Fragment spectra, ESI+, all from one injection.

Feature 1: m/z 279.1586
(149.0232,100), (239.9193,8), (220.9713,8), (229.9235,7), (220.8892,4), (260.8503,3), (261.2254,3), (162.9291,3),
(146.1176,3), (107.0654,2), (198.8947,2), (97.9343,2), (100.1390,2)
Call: C16H23O4+; most likely C16H22O4 as [M+H]+. No structure assigned. Class: Benzene and substituted derivatives. A better scan would help confirm this. Estimated probability 0.84. RT = 75 s

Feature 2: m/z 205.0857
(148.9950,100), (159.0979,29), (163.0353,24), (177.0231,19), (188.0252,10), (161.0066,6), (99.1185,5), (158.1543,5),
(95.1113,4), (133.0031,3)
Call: Ion formula probably C12H13O3+. A better scan would help confirm this. Much of the strong signal is not assigned to this ion. RT = 117 s

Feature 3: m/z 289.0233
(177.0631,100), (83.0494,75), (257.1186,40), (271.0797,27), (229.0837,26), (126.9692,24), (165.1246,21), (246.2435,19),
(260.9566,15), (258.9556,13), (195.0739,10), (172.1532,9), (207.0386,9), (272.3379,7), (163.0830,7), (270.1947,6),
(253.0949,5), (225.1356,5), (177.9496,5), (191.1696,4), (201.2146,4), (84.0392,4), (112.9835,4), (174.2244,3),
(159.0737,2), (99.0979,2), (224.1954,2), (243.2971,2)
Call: Composition C7H15O8P2+; not identified further. A better scan would help confirm this. Much of the strong signal is not assigned to this ion. RT = 137 s

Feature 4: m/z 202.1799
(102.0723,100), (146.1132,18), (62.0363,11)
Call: Ion formula probably C11H24NO2+. A better scan would help confirm this. Much of the strong signal is not assigned to this ion. RT = 141 s

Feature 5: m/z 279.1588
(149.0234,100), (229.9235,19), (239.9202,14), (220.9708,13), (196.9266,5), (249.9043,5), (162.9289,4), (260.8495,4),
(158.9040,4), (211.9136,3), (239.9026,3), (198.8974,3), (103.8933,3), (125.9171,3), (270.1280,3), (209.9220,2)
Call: C16H23O4+; most likely C16H22O4 as [M+H]+. No structure assigned. Class: Benzene and substituted derivatives. A better scan would help confirm this. Estimated probability 0.79. RT = 38 s

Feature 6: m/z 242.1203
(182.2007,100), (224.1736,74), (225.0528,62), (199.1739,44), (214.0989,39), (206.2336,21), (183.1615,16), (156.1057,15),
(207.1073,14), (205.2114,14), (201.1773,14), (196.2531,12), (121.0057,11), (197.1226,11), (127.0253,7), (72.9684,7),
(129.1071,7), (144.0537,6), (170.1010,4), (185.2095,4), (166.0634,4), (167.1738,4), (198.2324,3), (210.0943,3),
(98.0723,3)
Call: Ion formula probably C12H20NO2S+. A better scan would help confirm this. Much of the strong signal is not assigned to this ion. RT = 130 s

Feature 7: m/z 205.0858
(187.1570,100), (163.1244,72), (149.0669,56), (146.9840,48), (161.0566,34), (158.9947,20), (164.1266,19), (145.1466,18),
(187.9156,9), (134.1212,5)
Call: Composition C12H13O3+; not identified further. May be an in-source fragment. Much of the strong signal is not assigned to this ion. RT = 35 s

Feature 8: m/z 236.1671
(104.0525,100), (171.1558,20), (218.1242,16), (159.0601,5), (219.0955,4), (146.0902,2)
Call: Formula candidates: C11H26NO2S+ (36% of fragment height). RT = 121 s

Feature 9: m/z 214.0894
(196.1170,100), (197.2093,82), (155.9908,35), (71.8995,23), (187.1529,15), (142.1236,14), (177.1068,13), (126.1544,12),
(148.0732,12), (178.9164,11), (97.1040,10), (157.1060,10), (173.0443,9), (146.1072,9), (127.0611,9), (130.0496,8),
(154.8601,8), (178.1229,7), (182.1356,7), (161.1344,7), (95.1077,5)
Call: Ion formula probably C10H16NO2S+. A better scan would help confirm this. Much of the strong signal is not assigned to this ion. RT = 106 s

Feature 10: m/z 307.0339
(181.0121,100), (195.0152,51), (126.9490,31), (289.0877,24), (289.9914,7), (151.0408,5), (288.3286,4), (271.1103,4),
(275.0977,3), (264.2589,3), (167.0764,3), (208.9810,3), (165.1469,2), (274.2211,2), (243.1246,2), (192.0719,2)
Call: Ion formula probably C7H17O9P2+. This ion alone may not settle the call. RT = 138 s

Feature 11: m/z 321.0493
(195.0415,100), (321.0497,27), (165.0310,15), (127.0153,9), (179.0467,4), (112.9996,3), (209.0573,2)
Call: Formula candidates: C8H19O9P2+ (100% of fragment height); C14H15ClNaO5+ (100% of fragment height). If right, neutral C8H18O9P2, [M+H]+. Assuming C8H19O9P2+: fragment formulas: 195.0415 C6H12O5P+, 165.0310 C5H10O4P+, 127.0153 C2H8O4P+. RT = 143 s

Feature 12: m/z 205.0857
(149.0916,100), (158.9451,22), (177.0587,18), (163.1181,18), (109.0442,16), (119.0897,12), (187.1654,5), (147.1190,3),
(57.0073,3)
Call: Ion formula probably C12H13O3+. A better scan would help confirm this. Much of the strong signal is not assigned to this ion. RT = 11 s

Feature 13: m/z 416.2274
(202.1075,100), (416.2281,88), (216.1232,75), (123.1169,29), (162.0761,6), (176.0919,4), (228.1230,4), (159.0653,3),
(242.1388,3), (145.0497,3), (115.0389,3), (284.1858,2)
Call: Fragment formulas: 228.1230 C11H18NO4+, 216.1232 C10H18NO4+, 202.1075 C9H16NO4+, 176.0919 C7H14NO4+, 162.0761 C6H12NO4+, 123.1169 C9H15+. Ion formula probably C20H34NO8+. Estimated probability 0.51. RT = 138 s

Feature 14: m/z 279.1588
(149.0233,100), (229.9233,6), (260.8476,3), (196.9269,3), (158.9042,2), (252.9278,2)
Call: C16H23O4+; most likely C16H22O4 as [M+H]+. No structure assigned. Class: Benzene and substituted derivatives. Estimated probability 0.93. RT = 122 s.
Possible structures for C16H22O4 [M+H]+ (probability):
30% Dibutyl phthalate, CCCCOC(=O)c1ccccc1C(=O)OCCCC
11% Diisobutyl phthalate, CC(C)COC(=O)c1ccccc1C(=O)OCC(C)C
8% MEHP, CCCCC(CC)COC(=O)c1ccccc1C(=O)O
5% Octyl hydrogen phthalate, CCCCCCCCOC(=O)c1ccccc1C(=O)O
46% something else

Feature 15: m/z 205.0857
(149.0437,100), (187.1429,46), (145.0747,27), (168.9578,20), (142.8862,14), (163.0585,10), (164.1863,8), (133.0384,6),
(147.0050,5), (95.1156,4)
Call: Ion formula probably C12H13O3+. A better scan would help confirm this. Much of the strong signal is not assigned to this ion. RT = 81 s

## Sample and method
Organism: Homo sapiens
MS platform: LTQ Velos ETD
Sample metadata: method: lipidomics LC-MS/MS positive mode; material: cerebrospinal fluid; clinical group: reference population (no known metabolic disease)
Data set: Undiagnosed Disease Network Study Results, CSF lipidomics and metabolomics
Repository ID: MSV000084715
